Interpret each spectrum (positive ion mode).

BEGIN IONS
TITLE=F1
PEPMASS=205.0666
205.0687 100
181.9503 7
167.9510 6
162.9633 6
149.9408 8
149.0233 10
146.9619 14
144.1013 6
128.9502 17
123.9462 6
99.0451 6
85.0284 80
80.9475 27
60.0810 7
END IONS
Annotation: [M+Na]+ of C6H14O6; probably Mannitol, OCC(O)C(O)C(O)C(O)CO or a near isomer. Elutes at 45 s.
Assigned peaks: 205.0687: precursor; 85.0284: C4H5O2+ (C2H9NaO4 lost)
Possible structures for C6H14O6 [M+Na]+ (probability): Mannitol, OCC(O)C(O)C(O)C(O)CO, p=78%; 2-(hydroxymethyl)pentane-1,2,3,4,5-pentol, OCC(O)C(O)C(O)(CO)CO, p=3%; something else, p=19%

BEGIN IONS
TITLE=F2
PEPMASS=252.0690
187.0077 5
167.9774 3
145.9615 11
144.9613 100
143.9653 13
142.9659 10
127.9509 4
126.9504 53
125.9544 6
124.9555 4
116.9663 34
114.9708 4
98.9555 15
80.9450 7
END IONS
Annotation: Reads as inorganic or metal-containing ion. Elutes at 27 s.

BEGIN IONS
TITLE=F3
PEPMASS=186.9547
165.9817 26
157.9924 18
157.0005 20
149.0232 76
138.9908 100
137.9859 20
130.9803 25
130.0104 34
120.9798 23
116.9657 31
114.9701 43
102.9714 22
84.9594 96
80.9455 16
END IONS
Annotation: Reads as inorganic or metal-containing ion. Elutes at 2 s.

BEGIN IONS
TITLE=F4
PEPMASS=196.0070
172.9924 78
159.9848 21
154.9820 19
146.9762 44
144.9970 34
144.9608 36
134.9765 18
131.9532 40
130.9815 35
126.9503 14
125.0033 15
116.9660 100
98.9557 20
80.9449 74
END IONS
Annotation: Reads as inorganic or metal-containing ion. Elutes at 4 s.

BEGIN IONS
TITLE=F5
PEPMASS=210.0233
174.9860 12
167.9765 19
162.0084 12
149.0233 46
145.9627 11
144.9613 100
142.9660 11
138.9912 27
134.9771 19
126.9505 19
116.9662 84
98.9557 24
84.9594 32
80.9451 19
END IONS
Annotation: Reads as inorganic or metal-containing ion. Elutes at 30 s.

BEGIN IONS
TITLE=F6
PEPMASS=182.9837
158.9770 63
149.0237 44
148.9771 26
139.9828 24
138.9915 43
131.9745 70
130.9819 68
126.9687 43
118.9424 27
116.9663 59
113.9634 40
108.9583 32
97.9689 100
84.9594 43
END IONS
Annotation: Reads as inorganic or metal-containing ion. Elutes at 32 s.

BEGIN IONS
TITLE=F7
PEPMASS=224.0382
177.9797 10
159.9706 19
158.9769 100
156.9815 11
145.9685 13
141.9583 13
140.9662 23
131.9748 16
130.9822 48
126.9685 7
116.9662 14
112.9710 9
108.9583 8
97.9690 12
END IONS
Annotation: Reads as inorganic or metal-containing ion. Elutes at 33 s.

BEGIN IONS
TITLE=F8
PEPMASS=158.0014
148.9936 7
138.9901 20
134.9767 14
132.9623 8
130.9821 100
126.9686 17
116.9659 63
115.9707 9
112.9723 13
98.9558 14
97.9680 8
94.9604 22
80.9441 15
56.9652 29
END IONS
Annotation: Reads as inorganic or metal-containing ion. Elutes at 3 s.

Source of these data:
Species: Taonia atomaria
Acquired on: LCMS-qTOF
Study design: Surface metabolites of the brown alga Taonia atomaria were extracted by a brief methanol rinse and profiled by LC-MS as part of the COHESION project.
Preparation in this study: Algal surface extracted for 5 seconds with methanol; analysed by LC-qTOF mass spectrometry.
Extract: methanol, 5 s surface rinse
Material: algal surface extract
Title: Taonia atomaria COHESION project surface extract
Tags: Seaweed, Surface, Brown algae, Surface metabolites
